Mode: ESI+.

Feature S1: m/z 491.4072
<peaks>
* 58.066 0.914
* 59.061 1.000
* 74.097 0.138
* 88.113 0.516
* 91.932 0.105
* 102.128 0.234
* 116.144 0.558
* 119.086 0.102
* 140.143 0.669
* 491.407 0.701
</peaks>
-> By mass alone: 140.143 C9H18N+, 119.086 C9H11+, 116.144 C7H18N+, 102.128 C6H16N+, 88.113 C5H14N+, 74.097 C4H12N+, 59.061 C2H7N2+, 58.066 C3H8N+. Tentative formulas, best first: C26H55N2O6+ (85% of fragment height). Eluted at 2.1 min.

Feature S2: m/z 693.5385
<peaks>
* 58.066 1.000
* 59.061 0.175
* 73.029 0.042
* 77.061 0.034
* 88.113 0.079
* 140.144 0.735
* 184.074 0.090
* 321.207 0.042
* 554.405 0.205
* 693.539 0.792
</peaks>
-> By mass alone: 140.144 C9H18N+, 88.113 C5H14N+, 59.061 C2H7N2+, 58.066 C3H8N+. Eluted at 2.1 min.

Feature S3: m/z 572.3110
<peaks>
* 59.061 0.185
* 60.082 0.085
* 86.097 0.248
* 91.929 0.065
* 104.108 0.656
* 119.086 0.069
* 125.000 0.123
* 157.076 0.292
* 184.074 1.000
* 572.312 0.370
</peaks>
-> By mass alone: 119.086 C9H11+, 104.108 C5H14NO+, 86.097 C5H12N+, 60.082 C3H10N+, 59.061 C2H7N2+. Eluted at 2.1 min.

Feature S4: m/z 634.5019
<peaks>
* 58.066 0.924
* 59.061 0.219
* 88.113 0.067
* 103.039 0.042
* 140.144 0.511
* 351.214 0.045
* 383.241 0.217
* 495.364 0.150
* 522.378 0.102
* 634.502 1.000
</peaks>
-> By mass alone: 140.144 C9H18N+, 88.113 C5H14N+, 59.061 C2H7N2+, 58.066 C3H8N+. Eluted at 2.1 min.

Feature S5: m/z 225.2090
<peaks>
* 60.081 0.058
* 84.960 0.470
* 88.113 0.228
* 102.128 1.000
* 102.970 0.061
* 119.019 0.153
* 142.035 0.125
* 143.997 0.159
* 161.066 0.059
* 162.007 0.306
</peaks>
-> By mass alone: 102.128 C6H16N+, 88.113 C5H14N+, 60.081 C3H10N+. Eluted at 2.1 min.

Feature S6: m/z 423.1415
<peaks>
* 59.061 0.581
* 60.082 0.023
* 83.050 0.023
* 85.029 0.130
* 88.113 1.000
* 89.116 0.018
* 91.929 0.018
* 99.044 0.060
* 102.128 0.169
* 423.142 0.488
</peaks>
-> Composition C22H24NaO7+; not identified further. This ion alone may not settle the call. Much of the strong signal is not assigned to this ion. Eluted at 2.1 min.

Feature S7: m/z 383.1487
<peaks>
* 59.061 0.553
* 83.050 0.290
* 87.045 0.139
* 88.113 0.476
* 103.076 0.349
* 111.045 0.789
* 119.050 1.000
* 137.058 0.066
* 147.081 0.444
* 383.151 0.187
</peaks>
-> Tentatively Cc1ccc(C(=O)OC2COC3C(OC(=O)c4ccc(C)cc4)COC23)cc1 or a related isomer (C22H22O6, [M+H]+). Confidence 0.51. Eluted at 2.1 min.
Annotated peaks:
- 83.050 = C5H7O+
- 87.045 = C4H7O2+
- 103.076 = C5H11O2+
- 111.045 = C6H7O2+
- 119.050 = C8H7O+
- 147.081 = C10H11O+
- 383.151 = precursor
Structure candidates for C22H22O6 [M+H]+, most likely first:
- 0.32 Cc1ccc(C(=O)OC2COC3C(OC(=O)c4ccc(C)cc4)COC23)cc1
- 0.10 Cc1ccccc1C(=O)OC1COC2C(OC(=O)c3ccccc3C)COC12
- 0.04 Cc1ccc(C(=O)OCC2OC3OC3(C)C2OC(=O)c2ccc(C)cc2)cc1
- 0.54 not listed

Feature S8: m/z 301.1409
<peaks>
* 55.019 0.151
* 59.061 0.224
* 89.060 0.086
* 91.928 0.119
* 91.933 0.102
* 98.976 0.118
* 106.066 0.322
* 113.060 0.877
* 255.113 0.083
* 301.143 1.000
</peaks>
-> By mass alone: 106.066 C7H8N+, 89.060 C4H9O2+, 59.061 C2H7N2+, 55.019 C3H3O+. Tentative formulas, best first: C14H17N6O2+ (62% of fragment height). Eluted at 2.1 min.

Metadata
Organism: Homo sapiens
Instrument: Q-Exactive
Preparation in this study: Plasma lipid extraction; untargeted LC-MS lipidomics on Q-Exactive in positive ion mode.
Clinical group: normal control
Material: plasma
Method: positive mode LC-MS, Q-Exactive
Title: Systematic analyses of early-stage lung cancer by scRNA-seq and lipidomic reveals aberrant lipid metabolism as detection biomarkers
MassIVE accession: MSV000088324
